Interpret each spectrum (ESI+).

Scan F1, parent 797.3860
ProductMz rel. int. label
57.0706   102       C4H9+
59.0610   76        C2H7N2+
74.0970   1000      C4H12N+
85.0766   109       C4H9N2+
95.0858   68        C7H11+
103.0867  173       C4H11N2O+
107.0855  51        C8H11+
190.8496  49
224.2463  58
273.0634  104       C14H11NO5+•
300.0495  80
301.0561  135       C12H13O9+
339.0654  46
362.0972  46
377.1218  48
404.1107  138       C20H20O9+•
405.1185  207       C20H21O9+
423.1279  54        C20H23O10+
Call: C42H57N2O13+; most likely C42H56N2O13 as [M+H]+. No structure assigned. This scan alone may not settle the call. Estimated probability 0.72. RT 11.3 min.

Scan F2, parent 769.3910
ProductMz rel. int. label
74.0970   1000      C4H12N+
76.0763   147       C3H10NO+
93.0704   142       C7H9+
95.0496   121       C6H7O+
95.0860   312       C7H11+
107.0859  306       C8H11+
109.0652  156       C7H9O+
109.1016  177       C8H13+
111.0807  122       C7H11O+
123.0807  358       C8H11O+
135.0805  120       C9H11O+
137.0959  133       C9H13O+
151.0753  466       C9H11O2+
161.0953  119       C11H13O+
163.1119  171       C11H15O+
179.1064  186       C11H15O2+
273.0623  340
274.0675  298       C11H14O8+•
Call: Tentatively CCCNCc1c2c(O)c3c(O)c(C)c4c(c3c1O)C(=O)C(C)(OC=CC(OC)C(C)C(OC(C)=O)C(C)C(O)C(C)C(O)C(C)C=CC=C(C)C(=O)N2)O4 or a related isomer (C41H56N2O12, [M+H]+). Estimated probability 0.51. RT 11.3 min.
Ranked candidates for C41H56N2O12 [M+H]+: CCN(CC)C(=O)COc1cc2c(O)c3c(O)c(C)c4c(c13)C(=O)C(C)(OC=CC(OC)C(C)C(O)C(C)C(O)C(C)C(O)C(C)C=CC=C(C)C(=O)N2)O4: 29% | CCCNCc1c2c(O)c3c(O)c(C)c4c(c3c1O)C(=O)C(C)(OC=CC(OC)C(C)C(OC(C)=O)C(C)C(O)C(C)C(O)C(C)C=CC=C(C)C(=O)N2)O4: 7% | other: 64%

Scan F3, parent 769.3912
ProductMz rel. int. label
57.0706   153       C4H9+
74.0970   1000      C4H12N+
93.0704   129       C7H9+
95.0495   111       C6H7O+
95.0860   340       C7H11+
107.0859  260       C8H11+
109.0651  153       C7H9O+
111.0808  120       C7H11O+
123.0806  365       C8H11O+
135.0804  172       C9H11O+
151.0754  537       C9H11O2+
152.0788  108
163.1118  188       C11H15O+
179.1068  164       C11H15O2+
191.1067  104       C12H15O2+
272.0548  118       C14H10NO5+
273.0630  632       C14H11NO5+•
395.1365  156       C22H21NO6+•
Call: Tentatively CCCNCc1c2c(O)c3c(O)c(C)c4c(c3c1O)C(=O)C(C)(OC=CC(OC)C(C)C(OC(C)=O)C(C)C(O)C(C)C(O)C(C)C=CC=C(C)C(=O)N2)O4 or a related isomer (C41H56N2O12, [M+H]+). Estimated probability 0.52. RT 11.3 min.
Ranked candidates for C41H56N2O12 [M+H]+: CCN(CC)C(=O)COc1cc2c(O)c3c(O)c(C)c4c(c13)C(=O)C(C)(OC=CC(OC)C(C)C(O)C(C)C(O)C(C)C(O)C(C)C=CC=C(C)C(=O)N2)O4: 29% | CCCNCc1c2c(O)c3c(O)c(C)c4c(c3c1O)C(=O)C(C)(OC=CC(OC)C(C)C(OC(C)=O)C(C)C(O)C(C)C(O)C(C)C=CC=C(C)C(=O)N2)O4: 7% | other: 64%

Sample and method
Instrument: Q Exactive HF
Preparation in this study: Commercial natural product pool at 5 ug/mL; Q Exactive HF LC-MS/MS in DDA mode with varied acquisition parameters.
Method: DDA, isotope exclusion off
Material: commercial natural products pool
Dose: 5 ug/mL
Dataset: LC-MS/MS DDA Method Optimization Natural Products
Keywords: Natural compounds, Parameters, DDA
Repository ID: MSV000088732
